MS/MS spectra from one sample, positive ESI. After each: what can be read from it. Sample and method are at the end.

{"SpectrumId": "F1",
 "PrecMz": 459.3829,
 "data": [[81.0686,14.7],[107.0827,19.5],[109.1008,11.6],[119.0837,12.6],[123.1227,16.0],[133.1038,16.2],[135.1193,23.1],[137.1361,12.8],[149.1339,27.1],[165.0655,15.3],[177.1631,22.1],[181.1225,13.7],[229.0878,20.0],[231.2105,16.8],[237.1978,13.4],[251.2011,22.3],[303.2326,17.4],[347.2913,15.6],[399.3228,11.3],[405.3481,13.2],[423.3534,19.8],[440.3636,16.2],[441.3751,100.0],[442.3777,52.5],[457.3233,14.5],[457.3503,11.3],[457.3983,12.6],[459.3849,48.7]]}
Composition C30H51O3+; not identified further. Eluted at 10.6 min.

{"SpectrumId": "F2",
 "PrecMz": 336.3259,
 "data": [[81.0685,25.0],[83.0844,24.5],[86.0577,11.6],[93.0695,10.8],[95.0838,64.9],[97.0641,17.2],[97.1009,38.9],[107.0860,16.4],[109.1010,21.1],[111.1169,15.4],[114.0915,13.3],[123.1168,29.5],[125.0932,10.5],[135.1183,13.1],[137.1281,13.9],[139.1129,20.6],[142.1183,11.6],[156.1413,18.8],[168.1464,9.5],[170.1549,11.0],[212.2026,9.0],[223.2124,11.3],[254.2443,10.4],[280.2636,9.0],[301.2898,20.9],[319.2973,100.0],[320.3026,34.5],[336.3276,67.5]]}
By mass alone: 123.1168 C9H15+, 111.1169 C8H15+, 109.1010 C8H13+, 97.1009 C7H13+, 97.0641 C6H9O+, 93.0695 C7H9+. Eluted at 10.6 min.

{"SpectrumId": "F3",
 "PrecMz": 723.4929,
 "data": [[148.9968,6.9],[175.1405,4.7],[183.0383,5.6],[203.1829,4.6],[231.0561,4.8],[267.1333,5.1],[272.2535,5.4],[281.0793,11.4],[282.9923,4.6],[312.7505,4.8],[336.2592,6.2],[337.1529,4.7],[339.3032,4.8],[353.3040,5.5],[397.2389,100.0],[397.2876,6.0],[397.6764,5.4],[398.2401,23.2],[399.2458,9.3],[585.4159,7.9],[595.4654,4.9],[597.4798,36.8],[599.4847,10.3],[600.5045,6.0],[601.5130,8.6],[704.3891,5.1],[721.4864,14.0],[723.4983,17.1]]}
Ion formula probably C41H72O8P+. A better scan would help confirm this. Eluted at 10.6 min.

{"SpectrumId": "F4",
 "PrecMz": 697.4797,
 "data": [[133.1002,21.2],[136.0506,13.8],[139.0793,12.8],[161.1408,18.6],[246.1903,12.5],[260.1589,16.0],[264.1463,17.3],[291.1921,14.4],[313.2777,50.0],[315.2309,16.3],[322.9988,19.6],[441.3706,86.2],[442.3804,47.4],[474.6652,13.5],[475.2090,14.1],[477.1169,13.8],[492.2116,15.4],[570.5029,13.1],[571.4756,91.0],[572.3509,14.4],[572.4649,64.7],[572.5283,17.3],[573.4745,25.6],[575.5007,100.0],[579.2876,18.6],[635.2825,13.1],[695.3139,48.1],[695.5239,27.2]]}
Ion formula probably C39H70O8P+. Eluted at 10.7 min.

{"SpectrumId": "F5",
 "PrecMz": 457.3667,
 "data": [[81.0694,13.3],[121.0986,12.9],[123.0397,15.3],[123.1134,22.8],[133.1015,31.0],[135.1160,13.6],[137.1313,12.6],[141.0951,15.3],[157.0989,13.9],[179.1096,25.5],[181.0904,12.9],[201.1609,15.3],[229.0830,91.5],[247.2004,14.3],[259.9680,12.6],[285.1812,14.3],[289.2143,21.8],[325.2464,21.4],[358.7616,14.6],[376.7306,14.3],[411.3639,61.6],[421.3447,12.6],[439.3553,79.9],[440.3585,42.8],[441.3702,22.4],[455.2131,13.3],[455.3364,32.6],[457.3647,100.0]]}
Composition C30H49O3+; not identified further. Some main peaks are unassigned, so the spectrum may be mixed. Eluted at 10.8 min.

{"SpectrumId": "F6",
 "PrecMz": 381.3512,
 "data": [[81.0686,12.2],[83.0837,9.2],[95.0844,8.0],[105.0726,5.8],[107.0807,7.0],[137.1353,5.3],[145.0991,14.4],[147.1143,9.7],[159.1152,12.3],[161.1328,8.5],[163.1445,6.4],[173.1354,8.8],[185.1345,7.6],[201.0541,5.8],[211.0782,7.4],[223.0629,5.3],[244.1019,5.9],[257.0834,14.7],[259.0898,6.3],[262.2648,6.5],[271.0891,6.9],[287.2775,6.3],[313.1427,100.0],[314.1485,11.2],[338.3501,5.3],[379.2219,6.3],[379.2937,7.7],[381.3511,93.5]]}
Ion formula probably C28H45+. A better scan would help confirm this. Some main peaks are unassigned, so the spectrum may be mixed. Eluted at 10.8 min.

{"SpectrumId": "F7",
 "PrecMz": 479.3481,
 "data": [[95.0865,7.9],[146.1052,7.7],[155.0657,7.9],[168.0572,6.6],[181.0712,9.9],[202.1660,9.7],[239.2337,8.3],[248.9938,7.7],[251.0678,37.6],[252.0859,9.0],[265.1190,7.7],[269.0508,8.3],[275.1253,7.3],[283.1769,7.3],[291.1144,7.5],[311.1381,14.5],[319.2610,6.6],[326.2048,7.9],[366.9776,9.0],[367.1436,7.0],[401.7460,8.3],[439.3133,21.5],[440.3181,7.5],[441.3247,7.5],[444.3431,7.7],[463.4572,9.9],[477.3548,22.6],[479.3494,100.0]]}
Composition C30H48NaO3+; not identified further. Another ion of the same compound would help confirm this. Eluted at 10.8 min.

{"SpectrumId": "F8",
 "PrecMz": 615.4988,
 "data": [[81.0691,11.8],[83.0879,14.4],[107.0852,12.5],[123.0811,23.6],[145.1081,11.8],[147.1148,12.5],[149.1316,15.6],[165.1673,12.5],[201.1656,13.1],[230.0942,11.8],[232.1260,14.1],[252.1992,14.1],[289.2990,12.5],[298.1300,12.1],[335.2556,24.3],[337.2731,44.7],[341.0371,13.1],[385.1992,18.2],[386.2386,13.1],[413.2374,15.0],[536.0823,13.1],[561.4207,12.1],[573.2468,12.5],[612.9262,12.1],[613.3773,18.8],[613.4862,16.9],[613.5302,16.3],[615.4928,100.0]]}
Ion formula probably C39H67O5+. A better scan would help confirm this. Eluted at 10.8 min.

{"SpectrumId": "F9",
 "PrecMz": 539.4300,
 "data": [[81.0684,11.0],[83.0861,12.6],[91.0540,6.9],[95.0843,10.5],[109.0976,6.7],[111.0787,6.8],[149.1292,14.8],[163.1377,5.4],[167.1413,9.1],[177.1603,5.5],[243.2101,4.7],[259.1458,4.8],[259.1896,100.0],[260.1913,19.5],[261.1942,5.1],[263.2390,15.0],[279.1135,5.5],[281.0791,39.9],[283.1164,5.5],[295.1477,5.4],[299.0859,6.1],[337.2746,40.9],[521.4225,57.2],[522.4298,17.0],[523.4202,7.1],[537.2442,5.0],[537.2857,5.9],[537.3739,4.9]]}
Ion formula probably C32H59O6+. A better scan would help confirm this. Eluted at 10.8 min.

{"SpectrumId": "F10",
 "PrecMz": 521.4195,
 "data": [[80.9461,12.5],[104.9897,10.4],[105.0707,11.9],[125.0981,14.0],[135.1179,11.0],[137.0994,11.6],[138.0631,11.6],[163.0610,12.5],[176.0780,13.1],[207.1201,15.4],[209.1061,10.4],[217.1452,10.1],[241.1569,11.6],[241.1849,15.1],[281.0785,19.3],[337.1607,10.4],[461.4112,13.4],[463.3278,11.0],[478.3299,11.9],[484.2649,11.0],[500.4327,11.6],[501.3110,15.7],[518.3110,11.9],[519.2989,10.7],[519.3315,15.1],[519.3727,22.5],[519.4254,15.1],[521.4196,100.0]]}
Ion formula probably C32H57O5+. A better scan would help confirm this. Some main peaks are unassigned, so the spectrum may be mixed. Eluted at 10.8 min.

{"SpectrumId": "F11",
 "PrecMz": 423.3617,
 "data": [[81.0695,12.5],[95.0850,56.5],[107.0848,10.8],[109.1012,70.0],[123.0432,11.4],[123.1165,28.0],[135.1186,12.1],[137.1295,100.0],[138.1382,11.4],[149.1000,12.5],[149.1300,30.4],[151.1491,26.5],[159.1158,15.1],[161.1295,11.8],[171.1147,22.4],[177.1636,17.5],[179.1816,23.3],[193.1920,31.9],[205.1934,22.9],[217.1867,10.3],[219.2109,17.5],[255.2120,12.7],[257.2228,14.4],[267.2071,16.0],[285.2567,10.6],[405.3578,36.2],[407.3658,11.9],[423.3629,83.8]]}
Composition C30H47O+; not identified further. Eluted at 10.8 min.

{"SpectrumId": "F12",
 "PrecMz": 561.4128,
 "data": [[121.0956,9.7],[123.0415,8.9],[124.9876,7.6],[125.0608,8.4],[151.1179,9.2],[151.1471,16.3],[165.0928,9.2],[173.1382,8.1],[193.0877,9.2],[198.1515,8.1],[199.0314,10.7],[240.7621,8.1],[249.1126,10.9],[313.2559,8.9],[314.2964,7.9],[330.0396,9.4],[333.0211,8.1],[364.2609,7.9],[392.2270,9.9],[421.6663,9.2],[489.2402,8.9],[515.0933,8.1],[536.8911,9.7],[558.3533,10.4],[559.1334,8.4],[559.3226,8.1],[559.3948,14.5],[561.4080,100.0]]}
Composition C32H58NaO6+; not identified further. Another ion of the same compound would help confirm this. Eluted at 10.8 min.

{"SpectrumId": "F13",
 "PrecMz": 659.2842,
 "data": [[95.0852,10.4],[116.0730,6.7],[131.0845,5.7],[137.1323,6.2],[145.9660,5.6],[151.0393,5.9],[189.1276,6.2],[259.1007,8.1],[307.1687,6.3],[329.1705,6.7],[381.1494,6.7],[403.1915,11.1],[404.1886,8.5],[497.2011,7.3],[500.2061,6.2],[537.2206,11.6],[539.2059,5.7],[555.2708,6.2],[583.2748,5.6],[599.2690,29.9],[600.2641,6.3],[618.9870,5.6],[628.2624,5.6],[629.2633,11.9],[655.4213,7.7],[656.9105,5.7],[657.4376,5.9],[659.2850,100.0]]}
By mass alone: 137.1323 C10H17+, 95.0852 C7H11+. Eluted at 10.8 min.

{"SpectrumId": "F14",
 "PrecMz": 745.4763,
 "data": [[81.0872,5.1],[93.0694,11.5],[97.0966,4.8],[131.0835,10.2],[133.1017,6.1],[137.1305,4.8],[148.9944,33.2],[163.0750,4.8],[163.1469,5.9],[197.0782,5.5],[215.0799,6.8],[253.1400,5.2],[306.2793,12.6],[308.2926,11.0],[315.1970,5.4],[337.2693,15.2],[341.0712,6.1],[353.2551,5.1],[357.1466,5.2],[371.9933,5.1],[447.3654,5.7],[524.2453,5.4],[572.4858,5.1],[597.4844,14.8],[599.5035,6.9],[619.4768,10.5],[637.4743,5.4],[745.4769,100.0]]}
Ion formula probably C41H71NaO8P+. Another ion of the same compound would help confirm this. Eluted at 10.8 min.

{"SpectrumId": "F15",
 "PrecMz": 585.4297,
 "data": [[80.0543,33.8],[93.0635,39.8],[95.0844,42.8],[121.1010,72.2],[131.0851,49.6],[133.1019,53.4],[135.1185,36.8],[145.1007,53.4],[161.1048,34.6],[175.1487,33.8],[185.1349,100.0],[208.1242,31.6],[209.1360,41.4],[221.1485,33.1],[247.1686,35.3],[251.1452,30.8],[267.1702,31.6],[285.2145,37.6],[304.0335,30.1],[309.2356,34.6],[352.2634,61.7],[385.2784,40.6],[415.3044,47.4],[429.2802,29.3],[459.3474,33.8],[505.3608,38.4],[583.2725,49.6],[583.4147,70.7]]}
Ion formula probably C40H57O3+. Some main peaks are unassigned, so the spectrum may be mixed. Eluted at 10.9 min.

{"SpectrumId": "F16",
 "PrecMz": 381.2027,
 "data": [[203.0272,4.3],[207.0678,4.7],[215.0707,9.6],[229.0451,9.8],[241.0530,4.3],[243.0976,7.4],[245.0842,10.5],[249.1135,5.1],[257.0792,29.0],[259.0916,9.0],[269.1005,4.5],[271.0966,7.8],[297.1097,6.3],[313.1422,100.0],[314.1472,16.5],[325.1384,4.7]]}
Ion formula probably C22H30NaO4+. A better scan would help confirm this. Eluted at 10.9 min.

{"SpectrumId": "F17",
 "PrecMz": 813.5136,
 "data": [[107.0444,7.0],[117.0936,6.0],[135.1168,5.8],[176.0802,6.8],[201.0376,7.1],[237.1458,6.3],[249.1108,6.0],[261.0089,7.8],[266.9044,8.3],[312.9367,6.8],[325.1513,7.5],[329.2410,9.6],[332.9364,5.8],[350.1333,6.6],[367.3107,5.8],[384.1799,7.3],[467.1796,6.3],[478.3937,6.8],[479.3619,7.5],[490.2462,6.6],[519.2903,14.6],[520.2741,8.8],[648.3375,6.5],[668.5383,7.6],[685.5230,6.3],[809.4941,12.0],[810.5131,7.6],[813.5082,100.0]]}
Ion formula probably C45H74NaO11+. A better scan would help confirm this. Eluted at 10.9 min.

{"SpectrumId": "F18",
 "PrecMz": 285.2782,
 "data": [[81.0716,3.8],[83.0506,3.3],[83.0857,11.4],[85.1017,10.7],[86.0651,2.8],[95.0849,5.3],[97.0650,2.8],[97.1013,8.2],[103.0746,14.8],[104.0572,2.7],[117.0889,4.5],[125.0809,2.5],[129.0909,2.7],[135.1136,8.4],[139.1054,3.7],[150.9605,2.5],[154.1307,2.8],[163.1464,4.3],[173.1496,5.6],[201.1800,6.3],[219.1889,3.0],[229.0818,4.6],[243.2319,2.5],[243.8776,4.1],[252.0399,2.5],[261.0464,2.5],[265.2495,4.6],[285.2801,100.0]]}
Losses from the precursor: C3H6 to 243.2319. By mass alone: 129.0909 C7H13O2+, 103.0746 C5H11O2+, 97.1013 C7H13+, 83.0857 C6H11+. Eluted at 10.9 min.

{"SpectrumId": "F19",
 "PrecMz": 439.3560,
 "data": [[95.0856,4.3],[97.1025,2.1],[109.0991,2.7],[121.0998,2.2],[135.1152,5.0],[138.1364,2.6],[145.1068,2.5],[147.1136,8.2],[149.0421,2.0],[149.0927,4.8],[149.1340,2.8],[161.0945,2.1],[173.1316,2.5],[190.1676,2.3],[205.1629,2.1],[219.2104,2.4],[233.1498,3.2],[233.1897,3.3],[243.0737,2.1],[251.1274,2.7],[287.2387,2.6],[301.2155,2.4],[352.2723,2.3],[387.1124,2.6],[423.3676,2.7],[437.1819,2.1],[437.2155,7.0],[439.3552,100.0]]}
Ion formula probably C30H47O2+. Eluted at 11.0 min.

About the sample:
Sample origin: Citrus sinensis
Mass spectrometer: maXis 4G
Preparation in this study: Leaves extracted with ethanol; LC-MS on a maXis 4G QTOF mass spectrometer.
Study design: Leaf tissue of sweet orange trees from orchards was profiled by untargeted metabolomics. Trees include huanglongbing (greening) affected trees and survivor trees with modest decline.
Material: leaf
Method: maXis 4G LC-MS
Extract: ethanol
Study: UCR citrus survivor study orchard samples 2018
